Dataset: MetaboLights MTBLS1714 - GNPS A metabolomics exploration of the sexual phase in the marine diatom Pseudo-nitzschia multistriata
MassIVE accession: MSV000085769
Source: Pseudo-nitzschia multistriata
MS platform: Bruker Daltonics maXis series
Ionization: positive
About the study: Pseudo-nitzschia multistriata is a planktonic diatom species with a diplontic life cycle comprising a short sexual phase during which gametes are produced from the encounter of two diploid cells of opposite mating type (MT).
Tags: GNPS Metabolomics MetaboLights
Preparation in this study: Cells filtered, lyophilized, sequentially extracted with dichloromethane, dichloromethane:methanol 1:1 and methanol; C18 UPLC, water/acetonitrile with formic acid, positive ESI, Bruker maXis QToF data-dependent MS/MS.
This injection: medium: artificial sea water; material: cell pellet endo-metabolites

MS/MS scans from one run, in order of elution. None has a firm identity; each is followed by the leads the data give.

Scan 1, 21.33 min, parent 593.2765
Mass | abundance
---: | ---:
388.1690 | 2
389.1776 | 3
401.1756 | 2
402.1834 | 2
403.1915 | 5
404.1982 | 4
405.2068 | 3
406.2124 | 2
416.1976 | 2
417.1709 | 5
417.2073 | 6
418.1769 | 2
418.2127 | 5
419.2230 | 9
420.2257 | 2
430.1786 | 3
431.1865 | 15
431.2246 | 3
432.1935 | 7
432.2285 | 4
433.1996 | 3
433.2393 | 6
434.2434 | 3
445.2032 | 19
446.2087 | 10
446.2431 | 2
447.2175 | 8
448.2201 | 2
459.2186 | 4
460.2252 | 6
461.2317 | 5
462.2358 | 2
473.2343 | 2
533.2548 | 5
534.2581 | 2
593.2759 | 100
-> Ion C35H37N4O5+, likely [M+H]+ of C35H36N4O5; structure open. Likely class: Tetrapyrroles and derivatives. Estimated probability 0.82.
Peak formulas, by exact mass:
388.1690 C28H22NO+
389.1776 C26H21N4+
404.1982 C24H26N3O3+
406.2124 C24H28N3O3+
416.1976 C25H26N3O3+
418.2127 C25H28N3O3+
431.2246 C29H27N4+
432.1935 C25H26N3O4+
432.2285 C26H30N3O3+
446.2087 C26H28N3O4+
446.2431 C27H32N3O3+
461.2317 C29H33O5+
533.2548 C33H33N4O3+ loss of C2H4O2
593.2759 C35H37N4O5+ precursor

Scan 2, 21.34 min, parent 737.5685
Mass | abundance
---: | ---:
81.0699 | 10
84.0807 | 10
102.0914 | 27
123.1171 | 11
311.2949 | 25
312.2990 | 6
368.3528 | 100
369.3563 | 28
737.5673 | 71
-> By mass alone: 123.1171 C9H15+, 84.0807 C5H10N+, 81.0699 C6H9+.

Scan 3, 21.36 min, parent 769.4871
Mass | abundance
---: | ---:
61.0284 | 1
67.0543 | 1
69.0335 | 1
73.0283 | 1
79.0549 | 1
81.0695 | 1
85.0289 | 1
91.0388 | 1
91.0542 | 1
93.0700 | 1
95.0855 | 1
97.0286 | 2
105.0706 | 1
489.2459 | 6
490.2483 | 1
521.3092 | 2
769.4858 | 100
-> By mass alone: 105.0706 C8H9+, 97.0286 C5H5O2+, 95.0855 C7H11+, 93.0700 C7H9+, 91.0542 C7H7+, 91.0388 C3H7O3+, 85.0289 C4H5O2+, 81.0695 C6H9+, 79.0549 C6H7+, 73.0283 C3H5O2+, 67.0543 C5H7+, 61.0284 C2H5O2+. Commonly read as 91.0542 (benzyl or tropylium), though other structures fit.

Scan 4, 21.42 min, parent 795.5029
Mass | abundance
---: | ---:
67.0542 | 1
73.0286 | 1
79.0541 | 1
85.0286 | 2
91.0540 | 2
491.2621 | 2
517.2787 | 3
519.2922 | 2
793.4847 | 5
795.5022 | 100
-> By mass alone: 91.0540 C7H7+, 85.0286 C4H5O2+, 79.0541 C6H7+, 73.0286 C3H5O2+, 67.0542 C5H7+. Commonly read as 91.0540 (benzyl or tropylium), though other structures fit.

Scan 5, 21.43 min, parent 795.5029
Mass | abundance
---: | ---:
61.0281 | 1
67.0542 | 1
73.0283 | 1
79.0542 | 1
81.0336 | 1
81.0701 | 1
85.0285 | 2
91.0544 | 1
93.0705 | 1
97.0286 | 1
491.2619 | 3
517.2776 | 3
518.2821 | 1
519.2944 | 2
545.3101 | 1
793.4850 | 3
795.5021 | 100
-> By mass alone: 97.0286 C5H5O2+, 93.0705 C7H9+, 91.0544 C7H7+, 85.0285 C4H5O2+, 81.0701 C6H9+, 81.0336 C5H5O+, 79.0542 C6H7+, 73.0283 C3H5O2+, 67.0542 C5H7+, 61.0281 C2H5O2+. Commonly read as 91.0544 (benzyl or tropylium), though other structures fit.

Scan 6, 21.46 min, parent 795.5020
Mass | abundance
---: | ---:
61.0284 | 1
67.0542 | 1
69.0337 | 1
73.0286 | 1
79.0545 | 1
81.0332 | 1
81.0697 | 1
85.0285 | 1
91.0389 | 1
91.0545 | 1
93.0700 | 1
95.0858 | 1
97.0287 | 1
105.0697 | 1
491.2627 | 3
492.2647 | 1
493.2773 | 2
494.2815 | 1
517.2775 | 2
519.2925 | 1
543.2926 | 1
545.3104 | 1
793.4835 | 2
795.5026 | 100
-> By mass alone: 105.0697 C8H9+, 97.0287 C5H5O2+, 95.0858 C7H11+, 93.0700 C7H9+, 91.0545 C7H7+, 91.0389 C3H7O3+, 85.0285 C4H5O2+, 81.0697 C6H9+, 79.0545 C6H7+, 73.0286 C3H5O2+, 69.0337 C4H5O+, 67.0542 C5H7+, 61.0284 C2H5O2+. Commonly read as 91.0545 (benzyl or tropylium), though other structures fit.

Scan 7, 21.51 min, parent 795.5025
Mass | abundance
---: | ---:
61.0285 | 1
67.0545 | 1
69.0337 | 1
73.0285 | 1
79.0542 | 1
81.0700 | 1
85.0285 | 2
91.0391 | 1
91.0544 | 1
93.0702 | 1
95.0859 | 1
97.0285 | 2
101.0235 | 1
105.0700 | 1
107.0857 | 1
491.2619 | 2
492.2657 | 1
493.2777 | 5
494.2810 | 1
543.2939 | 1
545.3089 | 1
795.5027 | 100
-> By mass alone: 107.0857 C8H11+, 105.0700 C8H9+, 101.0235 C4H5O3+, 95.0859 C7H11+, 93.0702 C7H9+, 91.0544 C7H7+, 91.0391 C3H7O3+, 85.0285 C4H5O2+, 81.0700 C6H9+, 79.0542 C6H7+, 73.0285 C3H5O2+, 69.0337 C4H5O+, 67.0545 C5H7+, 61.0285 C2H5O2+. Commonly read as 91.0544 (benzyl or tropylium), though other structures fit.

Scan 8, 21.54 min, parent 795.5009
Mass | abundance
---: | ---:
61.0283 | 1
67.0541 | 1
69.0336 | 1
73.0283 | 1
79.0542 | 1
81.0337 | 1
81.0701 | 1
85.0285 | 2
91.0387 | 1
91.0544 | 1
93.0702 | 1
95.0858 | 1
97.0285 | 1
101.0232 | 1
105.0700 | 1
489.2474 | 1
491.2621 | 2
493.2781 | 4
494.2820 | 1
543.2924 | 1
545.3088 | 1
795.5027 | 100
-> By mass alone: 105.0700 C8H9+, 101.0232 C4H5O3+, 95.0858 C7H11+, 93.0702 C7H9+, 91.0544 C7H7+, 91.0387 C3H7O3+, 85.0285 C4H5O2+, 81.0701 C6H9+, 81.0337 C5H5O+, 79.0542 C6H7+, 73.0283 C3H5O2+, 69.0336 C4H5O+, 67.0541 C5H7+, 61.0283 C2H5O2+. Commonly read as 91.0544 (benzyl or tropylium), though other structures fit.

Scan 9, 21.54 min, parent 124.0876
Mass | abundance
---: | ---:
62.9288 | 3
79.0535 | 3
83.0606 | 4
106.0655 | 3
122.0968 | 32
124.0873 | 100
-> Ion formula probably C6H10N3+.

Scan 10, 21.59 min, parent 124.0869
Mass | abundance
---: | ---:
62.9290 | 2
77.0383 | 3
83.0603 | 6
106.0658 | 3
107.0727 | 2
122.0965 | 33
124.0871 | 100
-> Ion formula probably C6H10N3+. This scan alone may not settle the call.

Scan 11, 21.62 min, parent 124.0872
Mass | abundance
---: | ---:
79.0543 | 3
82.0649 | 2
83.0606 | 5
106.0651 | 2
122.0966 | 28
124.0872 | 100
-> Ion formula probably C6H10N3+.

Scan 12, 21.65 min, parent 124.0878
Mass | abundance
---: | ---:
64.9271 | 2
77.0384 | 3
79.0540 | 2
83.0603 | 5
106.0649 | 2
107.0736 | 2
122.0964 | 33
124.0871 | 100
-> Ion formula probably C6H10N3+.

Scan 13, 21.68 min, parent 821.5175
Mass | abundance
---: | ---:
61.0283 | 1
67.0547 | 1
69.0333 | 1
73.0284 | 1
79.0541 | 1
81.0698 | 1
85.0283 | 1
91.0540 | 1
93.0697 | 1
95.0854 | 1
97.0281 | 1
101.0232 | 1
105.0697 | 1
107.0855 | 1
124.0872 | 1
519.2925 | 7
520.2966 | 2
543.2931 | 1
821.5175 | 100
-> By mass alone: 124.0872 C6H10N3+, 107.0855 C8H11+, 105.0697 C8H9+, 101.0232 C4H5O3+, 95.0854 C7H11+, 93.0697 C7H9+, 91.0540 C7H7+, 85.0283 C4H5O2+, 81.0698 C6H9+, 79.0541 C6H7+, 73.0284 C3H5O2+, 67.0547 C5H7+, 61.0283 C2H5O2+.

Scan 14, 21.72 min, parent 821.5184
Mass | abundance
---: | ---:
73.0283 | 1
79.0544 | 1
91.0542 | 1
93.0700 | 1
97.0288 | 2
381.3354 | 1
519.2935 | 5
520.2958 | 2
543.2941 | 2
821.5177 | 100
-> By mass alone: 97.0288 C5H5O2+, 93.0700 C7H9+, 91.0542 C7H7+, 79.0544 C6H7+, 73.0283 C3H5O2+. Commonly read as 91.0542 (benzyl or tropylium), though other structures fit.

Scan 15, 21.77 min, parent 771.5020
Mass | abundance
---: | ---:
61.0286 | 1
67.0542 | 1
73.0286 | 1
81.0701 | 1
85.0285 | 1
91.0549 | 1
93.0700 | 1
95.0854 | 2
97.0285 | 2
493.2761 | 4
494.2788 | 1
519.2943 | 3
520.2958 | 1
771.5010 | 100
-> By mass alone: 95.0854 C7H11+, 93.0700 C7H9+, 91.0549 C7H7+, 85.0285 C4H5O2+, 81.0701 C6H9+, 73.0286 C3H5O2+, 67.0542 C5H7+, 61.0286 C2H5O2+. Commonly read as 91.0549 (benzyl or tropylium), though other structures fit.
